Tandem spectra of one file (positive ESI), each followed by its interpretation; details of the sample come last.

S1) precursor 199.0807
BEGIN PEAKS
picco 42.0334: 763 (C2H4N+ loss of C5H7N3O3)
picco 43.0295: 1000
picco 47.0111: 229
picco 53.0389: 500 (C4H5+ loss of C3H6N4O3)
picco 56.0366: 161
picco 58.0517: 225
picco 59.0578: 127
picco 67.0531: 199 (C5H7+ loss of C2H4N4O3)
picco 111.0429: 403
picco 156.0627: 873 (C5H8N4O2+•)
picco 171.0857: 267 (C6H11N4O2+ loss of CO)
END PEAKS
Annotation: C7H11N4O3+; most likely C7H10N4O3 as [M+H]+. No structure assigned. It comes off at 253 s. Energy setting: 20.
Structure candidates for C7H10N4O3 [M+H]+, most likely first: N-(2-amino-4,6-dimethoxypyrimidin-5-yl)formamide, COc1nc(N)nc(OC)c1NC=O (0.07) | 6-Amino-5-formamido-1,3-dimethyluracil, Cn1c(N)c(NC=O)c(=O)n(C)c1=O (0.04) | something else (0.89)

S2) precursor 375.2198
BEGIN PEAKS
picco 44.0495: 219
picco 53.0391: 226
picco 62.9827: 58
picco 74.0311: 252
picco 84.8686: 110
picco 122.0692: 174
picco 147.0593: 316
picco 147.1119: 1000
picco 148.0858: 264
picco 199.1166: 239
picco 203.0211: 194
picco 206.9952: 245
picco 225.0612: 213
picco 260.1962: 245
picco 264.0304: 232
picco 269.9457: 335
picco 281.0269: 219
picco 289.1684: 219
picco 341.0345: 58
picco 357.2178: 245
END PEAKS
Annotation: Fragments with one fitting formula: 148.0858 C8H10N3+, 147.1119 C6H15N2O2+, 44.0495 C2H6N+. It comes off at 253 s. Energy setting: 20.

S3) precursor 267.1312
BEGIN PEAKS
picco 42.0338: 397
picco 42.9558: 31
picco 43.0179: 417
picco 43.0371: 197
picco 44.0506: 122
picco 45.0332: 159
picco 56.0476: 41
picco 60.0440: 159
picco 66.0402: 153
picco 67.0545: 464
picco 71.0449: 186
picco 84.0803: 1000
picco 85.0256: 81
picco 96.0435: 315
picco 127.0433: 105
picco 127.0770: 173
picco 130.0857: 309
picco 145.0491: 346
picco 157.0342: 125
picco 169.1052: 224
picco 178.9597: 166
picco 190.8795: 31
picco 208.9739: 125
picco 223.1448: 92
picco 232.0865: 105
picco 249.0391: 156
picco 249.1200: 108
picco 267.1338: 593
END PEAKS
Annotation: Fragments with one fitting formula: 130.0857 C6H12NO2+, 96.0435 C5H6NO+, 84.0803 C5H10N+, 60.0440 C2H6NO+, 45.0332 C2H5O+, 43.0179 C2H3O+, 42.0338 C2H4N+. Possible markers: 84.0803 (lysine or pipecolate immonium). It comes off at 253 s. Energy setting: 20.

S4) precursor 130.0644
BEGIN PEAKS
picco 41.0380: 255 (C3H5+ loss of C6H3N)
picco 42.0389: 332
picco 43.9897: 106
picco 49.9792: 43
picco 50.0140: 308 (C4H2+•)
picco 51.0227: 1000 (C4H3+ loss of C5H5N)
picco 52.9957: 53
picco 53.0377: 548 (C4H5+ loss of C5H3N)
picco 56.0491: 250
picco 67.0544: 250
picco 87.0293: 43
picco 96.0818: 135
picco 103.0533: 188 (C8H7+ loss of HCN)
picco 130.0625: 101
END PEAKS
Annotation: Ion formula C9H8N+; adduct and structure open. A better scan would help confirm this. It comes off at 253 s. Energy setting: 20.

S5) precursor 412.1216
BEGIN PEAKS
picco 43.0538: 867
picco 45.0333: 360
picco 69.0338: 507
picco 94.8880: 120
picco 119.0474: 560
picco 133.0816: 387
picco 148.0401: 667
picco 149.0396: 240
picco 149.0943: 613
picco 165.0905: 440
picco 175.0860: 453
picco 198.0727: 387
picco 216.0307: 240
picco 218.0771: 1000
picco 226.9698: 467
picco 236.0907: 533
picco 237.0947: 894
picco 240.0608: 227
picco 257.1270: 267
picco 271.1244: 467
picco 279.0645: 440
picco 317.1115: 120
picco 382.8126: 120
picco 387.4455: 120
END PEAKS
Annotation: Mass differences fit C6H8O6 to 236.0907. Fragments with one fitting formula: 45.0333 C2H5O+, 43.0538 C3H7+. It comes off at 255 s. Energy setting: 20.

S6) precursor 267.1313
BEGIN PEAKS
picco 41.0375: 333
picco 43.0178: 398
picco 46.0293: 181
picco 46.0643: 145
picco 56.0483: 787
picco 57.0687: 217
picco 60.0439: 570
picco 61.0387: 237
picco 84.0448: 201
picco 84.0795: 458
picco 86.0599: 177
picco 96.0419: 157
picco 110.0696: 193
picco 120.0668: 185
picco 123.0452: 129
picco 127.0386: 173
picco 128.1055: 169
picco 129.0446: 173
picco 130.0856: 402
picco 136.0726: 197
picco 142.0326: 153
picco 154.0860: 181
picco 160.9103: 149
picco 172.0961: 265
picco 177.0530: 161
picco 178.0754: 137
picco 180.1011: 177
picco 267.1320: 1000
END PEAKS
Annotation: Fragments with one fitting formula: 172.0961 C8H14NO3+, 130.0856 C6H12NO2+, 127.0386 C6H7O3+, 86.0599 C4H8NO+, 60.0439 C2H6NO+, 46.0643 C2H8N+, 43.0178 C2H3O+. It comes off at 254 s. Energy setting: 20.

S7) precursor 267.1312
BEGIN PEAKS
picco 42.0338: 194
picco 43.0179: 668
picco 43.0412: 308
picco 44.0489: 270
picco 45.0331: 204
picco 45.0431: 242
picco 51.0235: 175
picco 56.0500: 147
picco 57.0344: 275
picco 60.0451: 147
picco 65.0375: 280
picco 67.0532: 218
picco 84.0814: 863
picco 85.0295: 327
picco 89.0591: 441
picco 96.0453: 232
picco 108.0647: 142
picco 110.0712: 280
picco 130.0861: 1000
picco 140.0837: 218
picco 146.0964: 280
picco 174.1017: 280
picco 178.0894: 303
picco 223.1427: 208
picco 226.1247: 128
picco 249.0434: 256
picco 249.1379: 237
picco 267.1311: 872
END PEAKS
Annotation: Mass differences fit CO2 to 223.1427. Fragments with one fitting formula: 174.1017 C10H12N3+, 108.0647 C3H10NO3+, 89.0591 C4H9O2+, 45.0331 C2H5O+, 44.0489 C2H6N+, 43.0179 C2H3O+, 42.0338 C2H4N+. Possible markers: 89.0591 (polyethylene glycol unit). It comes off at 254 s. Energy setting: 20.

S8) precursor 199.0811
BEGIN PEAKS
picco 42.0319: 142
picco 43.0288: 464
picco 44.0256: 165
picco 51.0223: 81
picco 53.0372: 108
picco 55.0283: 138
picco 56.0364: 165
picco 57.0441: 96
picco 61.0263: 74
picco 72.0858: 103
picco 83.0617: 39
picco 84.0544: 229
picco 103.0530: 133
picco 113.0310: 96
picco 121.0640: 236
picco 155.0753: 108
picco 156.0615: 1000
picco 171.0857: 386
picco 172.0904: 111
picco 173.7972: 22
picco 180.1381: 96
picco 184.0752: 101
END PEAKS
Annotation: Ion formula C7H11N4O3+; adduct and structure open. A better scan would help confirm this. It comes off at 254 s. Energy setting: 20.

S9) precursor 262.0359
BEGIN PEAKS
picco 60.0792: 20
picco 91.0536: 177 (C7H7+ benzyl/tropylium)
picco 92.0579: 29
picco 119.0482: 94 (C8H7O+ loss of CH5NO5S)
picco 123.0416: 53
picco 136.0746: 1000 (C8H10NO+ tyrosine immonium)
picco 137.0782: 86
picco 147.0430: 50
picco 165.0539: 70 (C9H9O3+ loss of H3NO3S)
picco 182.0782: 27
picco 202.9975: 45
picco 216.0316: 718 (C8H10NO4S+ loss of CH2O2)
picco 217.0322: 46
picco 218.0270: 22
END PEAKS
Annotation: [M+H]+ of C9H11NO6S, probably tyrosine O-sulfate, NC(Cc1ccc(OS(=O)(=O)O)cc1)C(=O)O. It comes off at 253 s. Energy setting: 20.
Structure candidates for C9H11NO6S [M+H]+, most likely first: tyrosine O-sulfate, NC(Cc1ccc(OS(=O)(=O)O)cc1)C(=O)O (0.76) | something else (0.24)

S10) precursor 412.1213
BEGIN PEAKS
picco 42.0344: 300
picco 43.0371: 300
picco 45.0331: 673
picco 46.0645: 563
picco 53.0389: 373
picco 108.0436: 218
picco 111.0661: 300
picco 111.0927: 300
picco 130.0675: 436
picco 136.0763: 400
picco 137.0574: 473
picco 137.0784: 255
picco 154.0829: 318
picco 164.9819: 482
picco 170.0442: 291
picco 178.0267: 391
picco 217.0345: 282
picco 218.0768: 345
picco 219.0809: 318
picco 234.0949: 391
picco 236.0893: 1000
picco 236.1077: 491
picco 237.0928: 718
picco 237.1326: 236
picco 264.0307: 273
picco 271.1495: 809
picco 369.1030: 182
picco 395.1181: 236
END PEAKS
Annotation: Fragments with one fitting formula: 111.0661 C4H7N4+, 108.0436 C6H6NO+, 46.0645 C2H8N+, 45.0331 C2H5O+. It comes off at 253 s. Energy setting: 20.

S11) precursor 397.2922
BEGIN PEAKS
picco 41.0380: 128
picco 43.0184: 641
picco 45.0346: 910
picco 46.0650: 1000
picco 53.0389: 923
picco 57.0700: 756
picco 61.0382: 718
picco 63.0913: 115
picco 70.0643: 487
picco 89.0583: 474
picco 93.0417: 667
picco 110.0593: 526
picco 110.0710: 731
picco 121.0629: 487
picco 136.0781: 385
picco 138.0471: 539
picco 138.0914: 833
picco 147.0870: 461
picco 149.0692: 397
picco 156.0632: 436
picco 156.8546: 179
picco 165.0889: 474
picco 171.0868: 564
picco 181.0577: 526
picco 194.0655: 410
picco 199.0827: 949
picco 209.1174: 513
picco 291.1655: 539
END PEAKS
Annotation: Fragments with one fitting formula: 171.0868 C6H11N4O2+, 110.0593 C6H8NO+, 70.0643 C4H8N+, 57.0700 C4H9+, 46.0650 C2H8N+, 41.0380 C3H5+. Possible markers: 70.0643 (proline immonium). The spectrum may be mixed. It comes off at 252 s. Energy setting: 20.

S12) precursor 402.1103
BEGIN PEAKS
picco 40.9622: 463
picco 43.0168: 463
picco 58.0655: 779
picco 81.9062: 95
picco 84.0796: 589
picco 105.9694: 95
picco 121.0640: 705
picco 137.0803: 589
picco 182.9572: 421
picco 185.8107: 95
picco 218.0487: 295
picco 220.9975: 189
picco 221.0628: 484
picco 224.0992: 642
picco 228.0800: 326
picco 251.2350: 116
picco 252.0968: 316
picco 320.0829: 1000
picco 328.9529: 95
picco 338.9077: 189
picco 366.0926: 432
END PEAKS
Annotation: Fragments with one fitting formula: 137.0803 C5H13O4+, 121.0640 C8H9O+. It comes off at 253 s. Energy setting: 20.

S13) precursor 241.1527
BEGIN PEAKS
picco 42.0339: 131 (C2H4N+ loss of C10H17NO3)
picco 43.0426: 39
picco 45.0333: 22
picco 46.0643: 36 (C2H8N+ loss of C10H13NO3)
picco 53.0379: 35
picco 58.0649: 882 (C3H8N+ loss of C9H13NO3)
picco 59.0642: 27
picco 68.0477: 52
picco 70.0653: 37 (C4H8N+ loss of C8H13NO3)
picco 71.0491: 55 (C4H7O+ loss of C8H14N2O2)
picco 84.0822: 31
picco 94.0616: 49
picco 108.0787: 22
picco 130.0463: 29
picco 168.0662: 39
picco 196.0943: 20
picco 197.8456: 49
picco 241.1521: 1000 (C12H21N2O3+ precursor)
END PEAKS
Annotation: Tentative composition C12H21N2O3+. It comes off at 254 s. Energy setting: 20.

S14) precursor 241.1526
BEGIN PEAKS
picco 42.0330: 104 (C2H4N+ loss of C10H17NO3)
picco 43.0588: 33
picco 44.0493: 38 (C2H6N+ loss of C10H15NO3)
picco 45.0332: 47 (C2H5O+ loss of C10H16N2O2)
picco 45.0384: 67
picco 55.0520: 53
picco 56.0498: 63 (C3H6N+ loss of C9H15NO3)
picco 58.0645: 574 (C3H8N+ loss of C9H13NO3)
picco 58.0894: 47
picco 65.0387: 48 (C5H5+ loss of C7H16N2O3)
picco 70.0643: 49 (C4H8N+ loss of C8H13NO3)
picco 71.0491: 94 (C4H7O+ loss of C8H14N2O2)
picco 84.0803: 118 (C5H10N+ loss of C7H11NO3)
picco 124.1096: 43
picco 125.0602: 30
picco 136.0742: 53 (C8H10NO+ loss of C4H11NO2)
picco 165.0641: 65
picco 180.0875: 36
picco 196.0945: 82 (C10H14NO3+ loss of C2H7N)
picco 197.0996: 17
picco 241.1519: 1000 (C12H21N2O3+ precursor)
END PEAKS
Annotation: Tentative composition C12H21N2O3+. It comes off at 255 s. Energy setting: 20.

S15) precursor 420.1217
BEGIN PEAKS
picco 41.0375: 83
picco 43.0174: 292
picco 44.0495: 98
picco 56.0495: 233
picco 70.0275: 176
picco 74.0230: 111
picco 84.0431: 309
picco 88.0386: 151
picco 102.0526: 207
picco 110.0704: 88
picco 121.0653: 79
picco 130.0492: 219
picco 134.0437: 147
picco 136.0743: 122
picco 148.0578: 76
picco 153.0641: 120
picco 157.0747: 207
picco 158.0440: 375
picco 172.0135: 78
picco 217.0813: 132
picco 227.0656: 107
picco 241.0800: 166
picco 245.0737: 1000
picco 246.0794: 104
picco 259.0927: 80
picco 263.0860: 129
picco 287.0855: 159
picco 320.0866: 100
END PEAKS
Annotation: Fragments with one fitting formula: 158.0440 C6H8NO4+, 157.0747 C10H9N2+, 136.0743 C8H10NO+, 130.0492 C5H8NO3+, 110.0704 C5H8N3+, 88.0386 C3H6NO2+, 74.0230 C2H4NO2+, 56.0495 C3H6N+, 44.0495 C2H6N+, 43.0174 C2H3O+. It comes off at 255 s. Energy setting: 20.

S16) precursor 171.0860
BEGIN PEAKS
picco 42.0338: 279 (C2H4N+ loss of C4H7N3O2)
picco 43.0295: 542
picco 44.0252: 199
picco 53.0131: 259 (C2HN2+ loss of C4H10N2O2)
picco 53.0240: 104
picco 55.0286: 567 (C2H3N2+ loss of C4H8N2O2)
picco 55.0521: 124
picco 57.0441: 179 (C2H5N2+ loss of C4H6N2O2)
picco 59.0390: 95
picco 59.0590: 259 (C2H7N2+ loss of C4H4N2O2)
picco 70.0627: 323
picco 83.0609: 214
picco 139.0386: 209
picco 156.0646: 1000
END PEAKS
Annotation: Tentative composition C6H11N4O2+. It comes off at 255 s. Energy setting: 20.

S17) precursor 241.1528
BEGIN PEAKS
picco 42.0342: 273 (C2H4N+ loss of C10H17NO3)
picco 43.0329: 30
picco 43.0421: 35
picco 45.0331: 31 (C2H5O+ loss of C10H16N2O2)
picco 57.0549: 22
picco 58.0647: 615 (C3H8N+ loss of C9H13NO3)
picco 67.0425: 34
picco 70.0625: 42
picco 73.0287: 32 (C3H5O2+ loss of C9H16N2O)
picco 110.0597: 41 (C6H8NO+ loss of C6H13NO2)
picco 150.0894: 29 (C9H12NO+ loss of C3H9NO2)
picco 168.1015: 31 (C9H14NO2+ loss of C3H7NO)
picco 185.8493: 22
picco 241.1523: 1000 (C12H21N2O3+ precursor)
END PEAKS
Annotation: Tentative composition C12H21N2O3+. A better scan would help confirm this. It comes off at 255 s. Energy setting: 20.

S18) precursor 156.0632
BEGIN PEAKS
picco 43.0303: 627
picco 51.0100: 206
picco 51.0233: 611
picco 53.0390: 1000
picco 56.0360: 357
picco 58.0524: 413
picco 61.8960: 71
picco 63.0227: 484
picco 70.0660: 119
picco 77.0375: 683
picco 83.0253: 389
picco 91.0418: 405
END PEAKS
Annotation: Fragments with one fitting formula: 77.0375 C6H5+. It comes off at 255 s. Energy setting: 20.

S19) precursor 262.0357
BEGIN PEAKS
picco 43.0173: 58 (C2H3O+)
picco 60.0799: 56
picco 84.0829: 20
picco 91.0531: 179 (C7H7+ benzyl/tropylium)
picco 107.0471: 54
picco 118.0627: 35
picco 119.0482: 238 (C8H7O+ loss of CH5NO5S)
picco 123.0437: 50 (C7H7O2+ loss of C2H5NO4S)
picco 134.0575: 25
picco 136.0747: 1000 (C8H10NO+ tyrosine immonium)
picco 137.0784: 128
picco 147.0437: 50
picco 165.0544: 37
picco 166.0584: 28
picco 182.0814: 36
picco 199.0039: 34
picco 202.9970: 24
picco 216.0311: 761 (C8H10NO4S+ loss of CH2O2)
picco 217.0349: 65
END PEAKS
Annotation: [M+H]+ of C9H11NO6S, probably tyrosine O-sulfate, NC(Cc1ccc(OS(=O)(=O)O)cc1)C(=O)O. Likely class: Carboxylic acids and derivatives. It comes off at 254 s. Energy setting: 20.
Structure candidates for C9H11NO6S [M+H]+, most likely first: tyrosine O-sulfate, NC(Cc1ccc(OS(=O)(=O)O)cc1)C(=O)O (0.75) | something else (0.25)

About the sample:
Species: Homo sapiens
MS platform: Bruker TIMS tof MS
Extract: FASP residue (concentrate)
Material: urine
Sample: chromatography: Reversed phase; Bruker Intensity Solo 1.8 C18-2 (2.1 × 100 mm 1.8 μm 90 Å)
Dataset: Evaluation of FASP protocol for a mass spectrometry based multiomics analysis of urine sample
